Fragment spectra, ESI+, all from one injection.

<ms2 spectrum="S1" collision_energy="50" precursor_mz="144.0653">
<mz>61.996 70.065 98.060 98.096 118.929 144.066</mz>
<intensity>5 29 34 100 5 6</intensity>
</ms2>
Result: Tentative composition C6H10NO3+. Some main peaks are unassigned, so the spectrum may be mixed. The spectrum may be mixed. tR 400 s.

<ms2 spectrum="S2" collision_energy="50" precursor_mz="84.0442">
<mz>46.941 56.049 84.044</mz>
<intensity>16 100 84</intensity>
<assignment>"" "C3H6N+ (loss of CO)" "C4H6NO+ (precursor)"</assignment>
</ms2>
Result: Likely formula C4H5NO ([M+H]+, ion C4H6NO+). (p = 0.77) The spectrum may be mixed. tR 396 s.

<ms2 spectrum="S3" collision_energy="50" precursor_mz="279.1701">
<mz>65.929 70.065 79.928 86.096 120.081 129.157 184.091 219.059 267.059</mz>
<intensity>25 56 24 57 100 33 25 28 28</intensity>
<assignment>"" "C4H8N+" "" "C5H12N+ (loss of C10H11NO3)" "C8H10N+ (loss of C7H13NO3)" "" "" "" ""</assignment>
</ms2>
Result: Likely formula C15H22N2O3 ([M+H]+, ion C15H23N2O3+). A better scan would help confirm this. (p = 0.83). tR 400 s.
Candidates for C15H22N2O3 [M+H]+, with the chance of each: H-Leu-Phe-OH, CC(C)CC(N)C(=O)NC(Cc1ccccc1)C(=O)O: 0.15; 2-(2-aminohexanoylamino)-3-phenylpropanoic acid, CCCCC(N)C(=O)NC(Cc1ccccc1)C(=O)O: 0.03; something else: 0.82

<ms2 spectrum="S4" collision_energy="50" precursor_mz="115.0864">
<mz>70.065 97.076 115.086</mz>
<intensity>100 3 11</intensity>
<assignment>"C4H8N+ (loss of CH3NO)" "" "C5H11N2O+ (precursor)"</assignment>
</ms2>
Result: Composition C5H11N2O+; not identified further. (p = 1.00). tR 401 s.
Candidates, with the chance of each: 3-aminopiperidin-2-one, NC1CCCNC1=O as [M+H]+: 0.18; Ornithine, NCCCC(N)C(=O)O as [M+H-H2O]+: 0.18; prolinamide, NC(=O)C1CCCN1 as [M+H]+: 0.07; something else: 0.57

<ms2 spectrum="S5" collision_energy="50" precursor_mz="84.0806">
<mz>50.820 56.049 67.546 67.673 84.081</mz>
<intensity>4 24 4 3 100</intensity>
<assignment>"" "C3H6N+ (loss of C2H4)" "" "" "C5H10N+ (precursor)"</assignment>
</ms2>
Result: Composition C5H10N+; not identified further. A better scan would help confirm this. (p = 0.98). tR 404 s.

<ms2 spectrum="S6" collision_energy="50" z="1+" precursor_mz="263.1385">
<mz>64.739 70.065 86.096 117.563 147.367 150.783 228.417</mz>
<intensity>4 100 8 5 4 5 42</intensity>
<assignment>"" "C4H8N+ (loss of C10H11NO3)" "C5H12N+ (loss of C9H7NO3)" "" "" "" ""</assignment>
</ms2>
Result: Likely formula C14H18N2O3 ([M+H]+, ion C14H19N2O3+). (p = 0.87). tR 402 s.

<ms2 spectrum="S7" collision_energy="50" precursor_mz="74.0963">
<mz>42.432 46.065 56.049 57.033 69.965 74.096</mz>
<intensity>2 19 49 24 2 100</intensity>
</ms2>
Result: Composition C4H12N+; not identified further. A better scan would help confirm this. The spectrum may be mixed. tR 399 s.

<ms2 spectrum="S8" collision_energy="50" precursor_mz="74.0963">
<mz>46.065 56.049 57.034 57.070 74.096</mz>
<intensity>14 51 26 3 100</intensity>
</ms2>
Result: Likely formula C4H11N ([M+H]+, ion C4H12N+). The spectrum may be mixed. tR 404 s.

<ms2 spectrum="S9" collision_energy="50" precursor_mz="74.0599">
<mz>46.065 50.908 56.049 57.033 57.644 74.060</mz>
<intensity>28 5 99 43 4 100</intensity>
<assignment>"C2H8N+ (loss of CO)" "" "C3H6N+ (loss of H2O)" "C3H5O+ (loss of NH3)" "" "C3H8NO+ (precursor)"</assignment>
</ms2>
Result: Likely formula C3H7NO ([M+H]+, ion C3H8NO+). (p = 0.89) The spectrum may be mixed. tR 400 s.
Candidates for C3H7NO [M+H]+, with the chance of each: Aminoacetone, CC(=O)CN: 0.39; Propanamide, CCC(N)=O: 0.09; 2-aminoprop-2-en-1-ol, C=C(N)CO: 0.03; something else: 0.49

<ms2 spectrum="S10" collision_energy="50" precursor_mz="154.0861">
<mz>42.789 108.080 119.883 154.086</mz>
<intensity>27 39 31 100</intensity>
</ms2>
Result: Tentative composition C8H12NO2+. A better scan would help confirm this. tR 402 s.

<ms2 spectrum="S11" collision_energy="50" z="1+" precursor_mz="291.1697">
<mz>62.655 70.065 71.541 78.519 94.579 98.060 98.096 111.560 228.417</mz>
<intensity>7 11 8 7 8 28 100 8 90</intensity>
<assignment>"" "C4H8N+" "" "" "" "C5H8NO+ (loss of C11H15NO2)" "C6H12N+ (loss of C10H11NO3)" "" ""</assignment>
</ms2>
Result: [M+H]+ of C16H22N2O3; a weak lead is ethyl piperidinoacetylaminobenzoate, CCOC(=O)c1ccc(NC(=O)CN2CCCCC2)cc1 or something close to it. (p = 0.52). tR 401 s.
Candidates for C16H22N2O3 [M+H]+, with the chance of each: ethyl piperidinoacetylaminobenzoate, CCOC(=O)c1ccc(NC(=O)CN2CCCCC2)cc1: 0.38; CN1CCCCC1C(=O)NC(Cc1ccccc1)C(=O)O: 0.05; something else: 0.57

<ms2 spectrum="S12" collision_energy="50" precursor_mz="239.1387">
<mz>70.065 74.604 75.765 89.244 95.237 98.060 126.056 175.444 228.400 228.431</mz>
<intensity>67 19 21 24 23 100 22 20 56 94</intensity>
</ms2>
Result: Composition C12H19N2O3+; not identified further. Some main peaks are unassigned, so the spectrum may be mixed. tR 400 s.

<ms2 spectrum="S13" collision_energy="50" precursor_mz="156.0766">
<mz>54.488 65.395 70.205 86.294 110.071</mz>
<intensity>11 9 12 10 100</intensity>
<assignment>"" "" "" "" "C5H8N3+ histidine immonium"</assignment>
</ms2>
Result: Likely histidine, NC(Cc1c[nH]cn1)C(=O)O (C6H9N3O2, [M+H]+). Likely class: Carboxylic acids and derivatives. A better scan would help confirm this. (p = 0.84). tR 396 s.
Candidates for C6H9N3O2 [M+H]+, with the chance of each: histidine, NC(Cc1c[nH]cn1)C(=O)O: 0.84; something else: 0.16

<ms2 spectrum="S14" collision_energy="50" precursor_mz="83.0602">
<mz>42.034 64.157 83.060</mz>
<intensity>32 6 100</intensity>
<assignment>"C2H4N+ (loss of C2H3N)" "" "C4H7N2+ (precursor)"</assignment>
</ms2>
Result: Composition C4H7N2+; not identified further. Possibly formed in the source. (p = 0.98). tR 402 s.

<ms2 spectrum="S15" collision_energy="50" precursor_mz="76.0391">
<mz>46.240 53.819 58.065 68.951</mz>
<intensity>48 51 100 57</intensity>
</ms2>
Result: Composition C2H6NO2+; not identified further. Possibly formed in the source. Some main peaks are unassigned, so the spectrum may be mixed. tR 398 s.

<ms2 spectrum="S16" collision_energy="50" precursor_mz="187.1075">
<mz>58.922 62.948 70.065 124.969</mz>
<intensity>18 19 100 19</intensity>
<assignment>"" "" "C4H8N+ (loss of C4H7NO3)" ""</assignment>
</ms2>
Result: Likely formula C8H14N2O3 ([M+H]+, ion C8H15N2O3+). (p = 0.73). tR 401 s.
Candidates for C8H14N2O3 [M+H]+, with the chance of each: Alanyl-proline, CC(N)C(=O)N1CCCC1C(=O)O: 0.25; Methyl prolylglycinate, COC(=O)CNC(=O)C1CCCN1: 0.04; something else: 0.71

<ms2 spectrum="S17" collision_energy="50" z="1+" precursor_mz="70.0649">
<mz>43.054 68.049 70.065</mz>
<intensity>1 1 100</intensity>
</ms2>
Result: Composition C4H8N+; not identified further. Possibly formed in the source. tR 400 s.

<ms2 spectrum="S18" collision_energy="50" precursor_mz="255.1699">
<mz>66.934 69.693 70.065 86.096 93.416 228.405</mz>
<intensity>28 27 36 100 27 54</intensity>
<assignment>"" "" "C4H8N+ (loss of C9H15NO3)" "C5H12N+ (loss of C8H11NO3)" "" ""</assignment>
</ms2>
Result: Tentative composition C13H23N2O3+. A better scan would help confirm this. (p = 0.79). tR 403 s.

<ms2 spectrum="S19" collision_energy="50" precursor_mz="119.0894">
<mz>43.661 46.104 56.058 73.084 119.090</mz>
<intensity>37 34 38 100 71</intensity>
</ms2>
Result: Tentative composition C5H12NO2+. The selected precursor is its M+1 isotope peak. tR 400 s.

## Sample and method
Mass spectrometer: Thermo Orbitrap Exploris 240
Run type: blank
Sample metadata: material: Bacterial cells
Data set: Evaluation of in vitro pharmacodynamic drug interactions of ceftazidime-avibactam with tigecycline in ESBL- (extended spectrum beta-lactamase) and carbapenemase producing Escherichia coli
